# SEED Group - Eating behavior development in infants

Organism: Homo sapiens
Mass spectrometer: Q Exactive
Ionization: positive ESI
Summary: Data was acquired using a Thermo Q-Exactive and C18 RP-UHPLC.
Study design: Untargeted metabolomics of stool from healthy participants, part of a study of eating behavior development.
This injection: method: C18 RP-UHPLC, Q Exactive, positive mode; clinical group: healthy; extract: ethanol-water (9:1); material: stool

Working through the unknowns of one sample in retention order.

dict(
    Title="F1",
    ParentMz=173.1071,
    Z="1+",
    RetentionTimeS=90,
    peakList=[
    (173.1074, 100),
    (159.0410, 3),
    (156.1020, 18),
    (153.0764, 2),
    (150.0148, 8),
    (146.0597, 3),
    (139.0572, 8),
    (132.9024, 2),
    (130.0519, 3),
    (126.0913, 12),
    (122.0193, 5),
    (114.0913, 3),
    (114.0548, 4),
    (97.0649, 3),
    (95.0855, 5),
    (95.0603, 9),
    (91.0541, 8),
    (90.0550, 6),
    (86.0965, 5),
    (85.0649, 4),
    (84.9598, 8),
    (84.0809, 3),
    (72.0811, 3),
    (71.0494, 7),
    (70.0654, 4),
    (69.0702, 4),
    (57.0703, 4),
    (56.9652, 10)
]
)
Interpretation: Best ion formula, uncertain: C11H13N2+. This ion alone may not settle the call.

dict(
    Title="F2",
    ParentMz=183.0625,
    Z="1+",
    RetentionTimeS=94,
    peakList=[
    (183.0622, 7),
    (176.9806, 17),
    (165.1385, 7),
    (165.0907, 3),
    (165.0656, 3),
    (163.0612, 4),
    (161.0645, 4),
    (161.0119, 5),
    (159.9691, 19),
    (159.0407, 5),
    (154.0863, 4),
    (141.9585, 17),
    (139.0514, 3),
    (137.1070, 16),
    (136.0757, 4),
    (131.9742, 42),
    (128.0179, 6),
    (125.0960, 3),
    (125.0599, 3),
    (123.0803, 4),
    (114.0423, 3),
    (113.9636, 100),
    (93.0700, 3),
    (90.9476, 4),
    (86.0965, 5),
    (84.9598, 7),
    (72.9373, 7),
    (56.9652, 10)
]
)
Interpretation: Best ion formula, uncertain: C7H12NaO4+. This ion alone may not settle the call. Much of the strong signal is not assigned to this ion.

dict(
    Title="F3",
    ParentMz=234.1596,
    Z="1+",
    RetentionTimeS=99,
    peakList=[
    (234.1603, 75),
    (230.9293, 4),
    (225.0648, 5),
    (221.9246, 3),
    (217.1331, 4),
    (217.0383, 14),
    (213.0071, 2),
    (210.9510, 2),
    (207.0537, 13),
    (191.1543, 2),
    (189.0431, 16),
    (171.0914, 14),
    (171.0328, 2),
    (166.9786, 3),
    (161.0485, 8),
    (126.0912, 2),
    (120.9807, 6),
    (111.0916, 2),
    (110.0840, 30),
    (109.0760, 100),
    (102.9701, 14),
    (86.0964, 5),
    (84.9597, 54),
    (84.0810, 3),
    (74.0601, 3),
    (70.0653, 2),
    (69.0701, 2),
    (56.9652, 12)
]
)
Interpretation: Best ion formula, uncertain: C13H20N3O+.
Assigned peaks: 86.0964 = C5H12N+; 109.0760 = C6H9N2+; 171.0914 = C11H11N2+; 217.1331 = C13H17N2O+; 234.1603 = C13H20N3O+ (precursor)

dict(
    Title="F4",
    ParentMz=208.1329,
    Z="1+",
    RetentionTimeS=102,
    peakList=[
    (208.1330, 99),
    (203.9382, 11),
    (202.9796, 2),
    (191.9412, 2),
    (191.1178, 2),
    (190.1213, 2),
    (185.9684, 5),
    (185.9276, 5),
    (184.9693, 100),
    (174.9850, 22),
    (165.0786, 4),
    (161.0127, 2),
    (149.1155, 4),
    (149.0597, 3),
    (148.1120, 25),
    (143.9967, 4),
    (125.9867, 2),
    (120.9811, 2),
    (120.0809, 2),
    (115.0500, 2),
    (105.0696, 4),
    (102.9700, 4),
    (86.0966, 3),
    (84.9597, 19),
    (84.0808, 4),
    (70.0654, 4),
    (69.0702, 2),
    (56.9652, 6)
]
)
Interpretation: Best ion formula, uncertain: C12H18NO2+. Much of the strong signal is not assigned to this ion.

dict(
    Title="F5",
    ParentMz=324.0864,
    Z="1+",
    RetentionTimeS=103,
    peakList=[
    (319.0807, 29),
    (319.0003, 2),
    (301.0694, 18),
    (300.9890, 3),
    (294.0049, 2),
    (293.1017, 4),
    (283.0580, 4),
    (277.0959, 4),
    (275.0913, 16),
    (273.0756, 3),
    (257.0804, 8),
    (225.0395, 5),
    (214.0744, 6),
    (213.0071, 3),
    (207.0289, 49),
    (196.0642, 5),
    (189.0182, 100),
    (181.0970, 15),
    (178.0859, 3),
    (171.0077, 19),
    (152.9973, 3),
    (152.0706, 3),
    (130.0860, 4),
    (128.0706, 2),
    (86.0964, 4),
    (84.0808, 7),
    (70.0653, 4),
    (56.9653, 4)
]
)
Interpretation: Best ion formula, uncertain: C18H14NO5+.
Assigned peaks: 207.0289 = C10H7O5+; 257.0804 = C15H13O4+

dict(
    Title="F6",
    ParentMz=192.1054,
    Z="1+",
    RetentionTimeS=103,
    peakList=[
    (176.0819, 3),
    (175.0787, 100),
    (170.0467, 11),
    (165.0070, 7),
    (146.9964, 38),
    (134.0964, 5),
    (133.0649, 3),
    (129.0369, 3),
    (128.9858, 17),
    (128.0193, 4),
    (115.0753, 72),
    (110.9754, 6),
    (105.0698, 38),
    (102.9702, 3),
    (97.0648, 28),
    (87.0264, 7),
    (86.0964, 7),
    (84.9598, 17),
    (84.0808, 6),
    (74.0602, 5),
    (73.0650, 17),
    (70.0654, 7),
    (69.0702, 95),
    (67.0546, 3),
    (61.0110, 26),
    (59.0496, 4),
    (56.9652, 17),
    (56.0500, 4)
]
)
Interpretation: Best ion formula, uncertain: C8H18NO2S+.
Assigned peaks: 56.0500 = C3H6N+; 61.0110 = C2H5S+; 69.0702 = C5H9+; 70.0654 = C4H8N+; 73.0650 = C4H9O+; 74.0602 = C3H8NO+; 84.0808 = C5H10N+; 86.0964 = C5H12N+; 87.0264 = C4H7S+; 97.0648 = C6H9O+; 105.0698 = C8H9+; 115.0753 = C6H11O2+; 175.0787 = C8H15O2S+

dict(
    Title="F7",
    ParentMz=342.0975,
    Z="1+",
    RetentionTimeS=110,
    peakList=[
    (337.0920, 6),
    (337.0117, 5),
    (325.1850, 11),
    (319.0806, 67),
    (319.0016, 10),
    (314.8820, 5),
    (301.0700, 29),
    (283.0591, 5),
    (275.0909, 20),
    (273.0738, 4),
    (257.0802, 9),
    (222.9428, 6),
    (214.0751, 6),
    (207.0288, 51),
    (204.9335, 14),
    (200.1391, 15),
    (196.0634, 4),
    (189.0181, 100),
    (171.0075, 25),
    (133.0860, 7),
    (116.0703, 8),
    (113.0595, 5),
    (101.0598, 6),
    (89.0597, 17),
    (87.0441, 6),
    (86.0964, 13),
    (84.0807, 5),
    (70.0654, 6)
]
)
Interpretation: By mass alone: 116.0703 C5H10NO2+, 101.0598 C5H9O2+, 89.0597 C4H9O2+, 87.0441 C4H7O2+, 86.0964 C5H12N+, 70.0654 C4H8N+. No formula scored well. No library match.

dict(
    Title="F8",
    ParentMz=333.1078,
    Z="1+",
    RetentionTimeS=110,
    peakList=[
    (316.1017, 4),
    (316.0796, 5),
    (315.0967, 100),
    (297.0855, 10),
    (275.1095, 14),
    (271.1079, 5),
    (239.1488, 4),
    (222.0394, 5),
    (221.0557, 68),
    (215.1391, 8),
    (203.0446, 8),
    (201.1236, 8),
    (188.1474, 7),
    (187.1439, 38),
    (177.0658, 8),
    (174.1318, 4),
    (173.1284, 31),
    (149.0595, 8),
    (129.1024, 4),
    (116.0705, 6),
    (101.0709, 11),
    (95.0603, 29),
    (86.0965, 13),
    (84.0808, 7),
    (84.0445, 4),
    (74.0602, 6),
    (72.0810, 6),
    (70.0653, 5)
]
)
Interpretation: Neutral losses: H2O to 315.0967. By mass alone: 116.0705 C5H10NO2+, 101.0709 C4H9N2O+, 95.0603 C5H7N2+, 86.0965 C5H12N+, 84.0808 C5H10N+, 74.0602 C3H8NO+, 72.0810 C4H10N+. No formula scored well. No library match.

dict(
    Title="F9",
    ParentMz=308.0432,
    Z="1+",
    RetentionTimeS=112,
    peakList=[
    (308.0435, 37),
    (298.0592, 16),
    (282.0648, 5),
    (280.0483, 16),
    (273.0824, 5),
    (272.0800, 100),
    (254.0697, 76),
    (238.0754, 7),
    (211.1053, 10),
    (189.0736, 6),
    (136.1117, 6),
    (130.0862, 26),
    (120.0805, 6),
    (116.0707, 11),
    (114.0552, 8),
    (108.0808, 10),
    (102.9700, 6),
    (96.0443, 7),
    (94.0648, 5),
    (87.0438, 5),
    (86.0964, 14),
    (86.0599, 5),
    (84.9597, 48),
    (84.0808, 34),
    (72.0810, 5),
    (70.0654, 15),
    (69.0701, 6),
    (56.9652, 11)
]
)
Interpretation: Neutral losses: CO to 280.0483. By mass alone: 130.0862 C6H12NO2+, 120.0805 C8H10N+, 116.0707 C5H10NO2+, 114.0552 C5H8NO2+, 108.0808 C7H10N+, 94.0648 C6H8N+, 86.0964 C5H12N+, 84.0808 C5H10N+, 72.0810 C4H10N+, 70.0654 C4H8N+, 69.0701 C5H9+. No formula scored well. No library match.

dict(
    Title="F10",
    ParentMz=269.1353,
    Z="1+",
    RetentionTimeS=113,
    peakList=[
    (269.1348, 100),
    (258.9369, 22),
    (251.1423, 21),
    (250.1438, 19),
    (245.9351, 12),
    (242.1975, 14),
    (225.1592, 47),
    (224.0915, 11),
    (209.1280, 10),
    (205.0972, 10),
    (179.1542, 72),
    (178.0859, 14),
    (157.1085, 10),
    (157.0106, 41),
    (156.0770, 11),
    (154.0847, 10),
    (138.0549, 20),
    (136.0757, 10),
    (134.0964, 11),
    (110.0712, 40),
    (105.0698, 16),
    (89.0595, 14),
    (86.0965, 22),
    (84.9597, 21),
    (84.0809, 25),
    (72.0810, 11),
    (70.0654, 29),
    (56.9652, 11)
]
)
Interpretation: By mass alone: 134.0964 C9H12N+, 105.0698 C8H9+, 89.0595 C4H9O2+, 72.0810 C4H10N+, 70.0654 C4H8N+. No formula scored well. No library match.

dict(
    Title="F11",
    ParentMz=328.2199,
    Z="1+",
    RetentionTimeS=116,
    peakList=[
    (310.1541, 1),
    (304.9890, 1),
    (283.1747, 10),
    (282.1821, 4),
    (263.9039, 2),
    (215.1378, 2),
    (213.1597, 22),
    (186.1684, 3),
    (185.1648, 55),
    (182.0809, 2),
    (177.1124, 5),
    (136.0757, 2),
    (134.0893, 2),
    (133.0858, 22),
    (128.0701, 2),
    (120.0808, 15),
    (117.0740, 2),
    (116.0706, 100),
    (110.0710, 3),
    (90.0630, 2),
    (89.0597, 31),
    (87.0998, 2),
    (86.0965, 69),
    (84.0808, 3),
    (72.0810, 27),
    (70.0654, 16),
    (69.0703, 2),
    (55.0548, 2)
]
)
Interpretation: By mass alone: 120.0808 C8H10N+, 116.0706 C5H10NO2+, 89.0597 C4H9O2+, 86.0965 C5H12N+, 72.0810 C4H10N+, 70.0654 C4H8N+. No formula scored well. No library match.

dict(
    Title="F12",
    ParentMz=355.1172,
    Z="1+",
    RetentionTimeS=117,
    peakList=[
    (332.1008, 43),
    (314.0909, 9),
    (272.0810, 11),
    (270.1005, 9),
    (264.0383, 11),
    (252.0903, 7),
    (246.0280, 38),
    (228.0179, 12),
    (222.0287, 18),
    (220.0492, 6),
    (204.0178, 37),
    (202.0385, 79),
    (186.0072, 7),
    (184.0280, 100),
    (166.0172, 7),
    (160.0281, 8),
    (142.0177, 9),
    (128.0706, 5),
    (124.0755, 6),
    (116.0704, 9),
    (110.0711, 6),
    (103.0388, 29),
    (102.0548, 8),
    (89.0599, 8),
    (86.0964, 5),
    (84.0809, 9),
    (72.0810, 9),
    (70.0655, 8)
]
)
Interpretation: By mass alone: 128.0706 C6H10NO2+, 116.0704 C5H10NO2+, 110.0711 C5H8N3+, 103.0388 C4H7O3+, 102.0548 C4H8NO2+, 89.0599 C4H9O2+, 86.0964 C5H12N+, 84.0809 C5H10N+, 72.0810 C4H10N+, 70.0655 C4H8N+. No formula scored well. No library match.

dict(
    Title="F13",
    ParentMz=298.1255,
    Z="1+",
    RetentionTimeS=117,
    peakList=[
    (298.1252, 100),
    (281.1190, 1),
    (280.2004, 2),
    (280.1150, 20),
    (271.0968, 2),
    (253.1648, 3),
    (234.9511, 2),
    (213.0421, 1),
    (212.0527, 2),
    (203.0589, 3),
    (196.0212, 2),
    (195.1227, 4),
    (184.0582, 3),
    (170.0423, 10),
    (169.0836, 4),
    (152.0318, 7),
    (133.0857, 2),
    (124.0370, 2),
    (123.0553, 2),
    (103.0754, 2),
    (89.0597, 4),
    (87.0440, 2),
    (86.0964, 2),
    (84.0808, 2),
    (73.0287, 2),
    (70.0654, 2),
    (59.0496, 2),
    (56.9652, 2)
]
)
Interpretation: Best ion formula, uncertain: C12H21NNaO6+.
Assigned peaks: 59.0496 = C3H7O+; 70.0654 = C4H8N+; 73.0287 = C3H5O2+; 84.0808 = C5H10N+; 86.0964 = C5H12N+; 87.0440 = C4H7O2+; 89.0597 = C4H9O2+; 103.0754 = C5H11O2+; 124.0370 = C4H7NNaO2+; 152.0318 = C5H7NNaO3+; 169.0836 = C7H14NaO3+; 170.0423 = C5H9NNaO4+; 184.0582 = C6H11NNaO4+; 195.1227 = C8H19O5+; 196.0212 = C6H7NNaO5+; 212.0527 = C7H11NNaO5+; 280.1150 = C12H19NNaO5+; 298.1252 = C12H21NNaO6+ (precursor)

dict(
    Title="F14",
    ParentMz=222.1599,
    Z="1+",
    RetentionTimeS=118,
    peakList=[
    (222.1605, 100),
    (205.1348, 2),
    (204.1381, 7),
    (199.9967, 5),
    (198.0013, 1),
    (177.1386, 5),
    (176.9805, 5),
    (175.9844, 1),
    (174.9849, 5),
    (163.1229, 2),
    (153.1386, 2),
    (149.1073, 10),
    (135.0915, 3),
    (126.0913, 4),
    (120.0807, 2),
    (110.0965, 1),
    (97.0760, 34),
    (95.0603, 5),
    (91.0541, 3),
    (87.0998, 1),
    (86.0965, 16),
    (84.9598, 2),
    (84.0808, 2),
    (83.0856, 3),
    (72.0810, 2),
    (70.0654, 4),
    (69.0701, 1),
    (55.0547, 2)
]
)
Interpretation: Ion C12H20N3O+, likely [M+H]+ of C12H19N3O; structure open.
Assigned peaks: 55.0547 = C4H7+; 70.0654 = C4H8N+; 72.0810 = C4H10N+; 83.0856 = C6H11+; 84.0808 = C5H10N+; 86.0965 = C5H12N+; 91.0541 = C7H7+; 95.0603 = C5H7N2+; 97.0760 = C5H9N2+; 120.0807 = C8H10N+; 126.0913 = C7H12NO+; 135.0915 = C8H11N2+; 149.1073 = C9H13N2+; 153.1386 = C9H17N2+; 163.1229 = C10H15N2+; 177.1386 = C11H17N2+; 222.1605 = C12H20N3O+ (precursor)

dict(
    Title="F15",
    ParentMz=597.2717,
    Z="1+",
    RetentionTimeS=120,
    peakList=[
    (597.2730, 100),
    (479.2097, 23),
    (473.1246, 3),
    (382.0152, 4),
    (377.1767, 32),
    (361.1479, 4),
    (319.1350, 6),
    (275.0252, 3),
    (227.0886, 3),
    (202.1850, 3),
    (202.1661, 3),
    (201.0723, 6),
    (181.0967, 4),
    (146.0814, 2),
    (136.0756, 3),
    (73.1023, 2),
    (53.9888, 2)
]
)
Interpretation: By mass alone: 146.0814 C6H12NO3+, 136.0756 C8H10NO+. Tentative formulas, best first: C32H42N2O7P+, score 0.12. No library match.

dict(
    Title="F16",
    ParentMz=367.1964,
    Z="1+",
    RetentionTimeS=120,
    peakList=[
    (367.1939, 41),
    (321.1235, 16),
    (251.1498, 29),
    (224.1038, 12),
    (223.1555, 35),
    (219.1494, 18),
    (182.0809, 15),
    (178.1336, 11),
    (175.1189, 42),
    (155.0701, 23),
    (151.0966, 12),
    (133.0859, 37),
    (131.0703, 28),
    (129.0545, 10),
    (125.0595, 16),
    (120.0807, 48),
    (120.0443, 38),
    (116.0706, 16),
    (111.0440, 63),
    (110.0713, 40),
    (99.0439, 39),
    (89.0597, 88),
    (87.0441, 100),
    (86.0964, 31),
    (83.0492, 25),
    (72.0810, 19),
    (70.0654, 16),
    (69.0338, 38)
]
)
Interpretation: By mass alone: 131.0703 C6H11O3+, 120.0807 C8H10N+, 116.0706 C5H10NO2+, 89.0597 C4H9O2+, 87.0441 C4H7O2+, 86.0964 C5H12N+, 83.0492 C5H7O+, 72.0810 C4H10N+, 70.0654 C4H8N+, 69.0338 C4H5O+. Tentative formulas, best first: C17H27N4O5+, score 0.22. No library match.

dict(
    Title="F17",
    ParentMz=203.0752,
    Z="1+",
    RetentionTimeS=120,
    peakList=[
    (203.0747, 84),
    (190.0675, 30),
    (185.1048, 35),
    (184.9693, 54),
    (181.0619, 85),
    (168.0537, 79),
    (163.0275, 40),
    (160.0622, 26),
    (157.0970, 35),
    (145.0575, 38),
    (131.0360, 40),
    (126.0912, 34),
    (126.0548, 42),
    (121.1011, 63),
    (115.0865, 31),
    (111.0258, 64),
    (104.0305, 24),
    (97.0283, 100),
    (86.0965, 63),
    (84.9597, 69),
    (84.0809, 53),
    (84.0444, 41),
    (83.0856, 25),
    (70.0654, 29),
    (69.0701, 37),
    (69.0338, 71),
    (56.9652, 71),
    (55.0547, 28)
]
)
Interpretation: By mass alone: 121.1011 C9H13+, 83.0856 C6H11+, 69.0701 C5H9+, 69.0338 C4H5O+, 55.0547 C4H7+. No formula scored well. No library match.

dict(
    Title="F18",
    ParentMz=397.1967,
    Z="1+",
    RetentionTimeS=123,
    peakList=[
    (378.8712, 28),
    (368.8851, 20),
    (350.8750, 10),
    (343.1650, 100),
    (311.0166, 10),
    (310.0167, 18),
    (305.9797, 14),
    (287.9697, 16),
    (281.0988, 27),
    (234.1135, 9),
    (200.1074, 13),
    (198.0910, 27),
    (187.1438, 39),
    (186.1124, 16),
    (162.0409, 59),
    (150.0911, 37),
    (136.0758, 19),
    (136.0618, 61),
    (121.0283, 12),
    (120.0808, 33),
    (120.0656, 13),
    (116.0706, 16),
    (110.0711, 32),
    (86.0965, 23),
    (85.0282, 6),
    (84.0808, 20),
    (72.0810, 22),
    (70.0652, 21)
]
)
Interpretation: Ion C19H29N2O7+, likely [M+H]+ of C19H28N2O7; structure open. This scan alone may not settle the call.
Assigned peaks: 70.0652 = C4H8N+; 72.0810 = C4H10N+; 84.0808 = C5H10N+; 85.0282 = C4H5O2+; 86.0965 = C5H12N+; 116.0706 = C5H10NO2+; 120.0656 = C4H10NO3+; 120.0808 = C8H10N+; 121.0283 = C7H5O2+; 136.0758 = C8H10NO+; 150.0911 = C9H12NO+; 186.1124 = C9H16NO3+; 187.1438 = C9H19N2O2+; 198.0910 = C13H12NO+; 200.1074 = C13H14NO+; 234.1135 = C13H16NO3+; 343.1650 = C19H23N2O4+

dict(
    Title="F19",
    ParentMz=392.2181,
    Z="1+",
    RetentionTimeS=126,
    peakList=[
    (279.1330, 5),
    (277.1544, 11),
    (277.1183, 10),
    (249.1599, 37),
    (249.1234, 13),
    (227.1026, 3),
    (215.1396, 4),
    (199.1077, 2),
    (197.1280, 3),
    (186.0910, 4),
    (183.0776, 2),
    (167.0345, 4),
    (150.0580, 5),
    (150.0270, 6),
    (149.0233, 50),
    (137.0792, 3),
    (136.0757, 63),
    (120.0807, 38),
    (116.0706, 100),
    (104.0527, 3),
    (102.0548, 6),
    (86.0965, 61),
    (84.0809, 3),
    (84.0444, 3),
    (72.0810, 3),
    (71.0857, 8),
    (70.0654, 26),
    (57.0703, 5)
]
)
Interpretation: Tentatively Leu-Tyr-Pro, CC(C)CC(N)C(=O)NC(Cc1ccc(O)cc1)C(=O)N1CCCC1C(=O)O or a related isomer (C20H29N3O5, [M+H]+). Class: Carboxylic acids and derivatives.
Assigned peaks: 57.0703 = C4H9+; 70.0654 = C4H8N+; 71.0857 = C5H11+; 86.0965 = C5H12N+; 102.0548 = C4H8NO2+; 116.0706 = C5H10NO2+; 120.0807 = C8H10N+; 136.0757 = C8H10NO+; 149.0233 = C8H5O3+; 167.0345 = C8H7O4+; 249.1234 = C13H17N2O3+; 249.1599 = C14H21N2O2+; 277.1183 = C14H17N2O4+; 277.1544 = C15H21N2O3+; 279.1330 = C14H19N2O4+
